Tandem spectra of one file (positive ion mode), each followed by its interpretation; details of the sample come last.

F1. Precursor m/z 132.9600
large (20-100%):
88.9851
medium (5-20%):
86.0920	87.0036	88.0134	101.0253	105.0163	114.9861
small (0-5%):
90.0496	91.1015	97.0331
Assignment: Reads as inorganic or metal-containing ion. This scan alone may not settle the call. tR 53 s.

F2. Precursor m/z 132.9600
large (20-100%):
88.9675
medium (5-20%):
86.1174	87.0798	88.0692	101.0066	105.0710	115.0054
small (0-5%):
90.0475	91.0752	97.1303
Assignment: Reads as inorganic or metal-containing ion. This scan alone may not settle the call. tR 57 s.

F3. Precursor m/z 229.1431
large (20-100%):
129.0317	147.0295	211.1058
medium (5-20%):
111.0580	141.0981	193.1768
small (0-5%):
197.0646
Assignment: Ion formula probably C12H21O4+. This scan alone may not settle the call. Much of the strong signal is not assigned to this ion. tR 51 s.

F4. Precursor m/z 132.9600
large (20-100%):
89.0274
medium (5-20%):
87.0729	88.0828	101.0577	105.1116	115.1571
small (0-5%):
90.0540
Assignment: Reads as inorganic or metal-containing ion. This scan alone may not settle the call. tR 54 s.

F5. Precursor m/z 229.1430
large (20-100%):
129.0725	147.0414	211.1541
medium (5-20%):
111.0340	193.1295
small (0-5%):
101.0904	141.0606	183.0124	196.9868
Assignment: Ion formula probably C12H21O4+. This scan alone may not settle the call. Much of the strong signal is not assigned to this ion. tR 49 s.

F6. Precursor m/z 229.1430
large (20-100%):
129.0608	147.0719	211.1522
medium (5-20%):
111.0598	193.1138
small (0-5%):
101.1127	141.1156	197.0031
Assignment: Ion formula probably C12H21O4+. This scan alone may not settle the call. Much of the strong signal is not assigned to this ion. tR 52 s.

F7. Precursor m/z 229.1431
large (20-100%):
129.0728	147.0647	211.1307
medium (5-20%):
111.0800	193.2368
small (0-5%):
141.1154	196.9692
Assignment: Ion formula probably C12H21O4+. This scan alone may not settle the call. tR 56 s.

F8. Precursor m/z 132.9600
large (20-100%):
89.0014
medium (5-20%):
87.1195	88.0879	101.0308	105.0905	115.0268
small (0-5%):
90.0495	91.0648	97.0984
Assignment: Reads as inorganic or metal-containing ion. This scan alone may not settle the call. tR 55 s.

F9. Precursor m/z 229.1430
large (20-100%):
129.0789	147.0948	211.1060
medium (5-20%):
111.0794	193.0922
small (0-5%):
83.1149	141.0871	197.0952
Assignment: Ion formula C12H21O4+; adduct and structure open. This scan alone may not settle the call. Much of the strong signal is not assigned to this ion. tR 54 s.

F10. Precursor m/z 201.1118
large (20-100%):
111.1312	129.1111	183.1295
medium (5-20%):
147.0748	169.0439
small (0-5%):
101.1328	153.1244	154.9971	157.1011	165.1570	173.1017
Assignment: Ion formula probably C10H17O4+. This scan alone may not settle the call. Much of the strong signal is not assigned to this ion. tR 49 s.

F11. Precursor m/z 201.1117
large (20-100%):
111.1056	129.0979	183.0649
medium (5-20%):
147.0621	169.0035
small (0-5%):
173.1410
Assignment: Ion formula probably C10H17O4+. This scan alone may not settle the call. Much of the strong signal is not assigned to this ion. tR 55 s.

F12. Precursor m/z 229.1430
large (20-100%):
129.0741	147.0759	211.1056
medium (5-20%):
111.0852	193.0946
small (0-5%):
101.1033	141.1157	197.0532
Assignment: Ion formula C12H21O4+; adduct and structure open. This scan alone may not settle the call. Much of the strong signal is not assigned to this ion. tR 53 s.

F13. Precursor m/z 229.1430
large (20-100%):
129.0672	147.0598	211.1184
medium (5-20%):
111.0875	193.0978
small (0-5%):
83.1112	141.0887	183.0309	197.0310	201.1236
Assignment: Ion formula C12H21O4+; adduct and structure open. This scan alone may not settle the call. Much of the strong signal is not assigned to this ion. tR 50 s.

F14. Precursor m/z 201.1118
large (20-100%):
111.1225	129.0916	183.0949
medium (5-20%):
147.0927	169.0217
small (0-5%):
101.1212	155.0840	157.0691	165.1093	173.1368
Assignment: Ion formula probably C10H17O4+. This scan alone may not settle the call. Much of the strong signal is not assigned to this ion. tR 56 s.

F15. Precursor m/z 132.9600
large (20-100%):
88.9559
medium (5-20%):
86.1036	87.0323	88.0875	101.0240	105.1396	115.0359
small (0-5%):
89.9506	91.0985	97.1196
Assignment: Reads as inorganic or metal-containing ion. This scan alone may not settle the call. tR 50 s.

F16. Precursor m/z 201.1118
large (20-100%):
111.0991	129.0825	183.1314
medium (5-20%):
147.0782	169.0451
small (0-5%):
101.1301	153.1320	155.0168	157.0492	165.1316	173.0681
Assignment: Ion formula probably C10H17O4+. This scan alone may not settle the call. Much of the strong signal is not assigned to this ion. tR 50 s.

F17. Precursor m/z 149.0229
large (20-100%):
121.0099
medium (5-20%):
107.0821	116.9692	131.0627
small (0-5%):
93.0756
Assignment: Ion formula probably C8H5O3+. This scan alone may not settle the call. Much of the strong signal is not assigned to this ion. tR 55 s.

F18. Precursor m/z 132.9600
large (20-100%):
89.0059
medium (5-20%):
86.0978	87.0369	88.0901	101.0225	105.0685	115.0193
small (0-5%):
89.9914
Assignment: Reads as inorganic or metal-containing ion. This scan alone may not settle the call. tR 51 s.

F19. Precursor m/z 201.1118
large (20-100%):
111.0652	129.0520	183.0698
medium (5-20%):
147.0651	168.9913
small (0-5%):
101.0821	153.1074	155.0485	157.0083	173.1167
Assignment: Ion formula probably C10H17O4+. This scan alone may not settle the call. Much of the strong signal is not assigned to this ion. tR 52 s.

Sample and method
Source: Homo sapiens
Mass spectrometer: LTQ Orbitrap Velos (Thermo Scientific)
Study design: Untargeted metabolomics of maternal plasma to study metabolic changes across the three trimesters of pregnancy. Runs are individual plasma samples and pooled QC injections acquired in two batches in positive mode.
Sample metadata: material: maternal plasma
Data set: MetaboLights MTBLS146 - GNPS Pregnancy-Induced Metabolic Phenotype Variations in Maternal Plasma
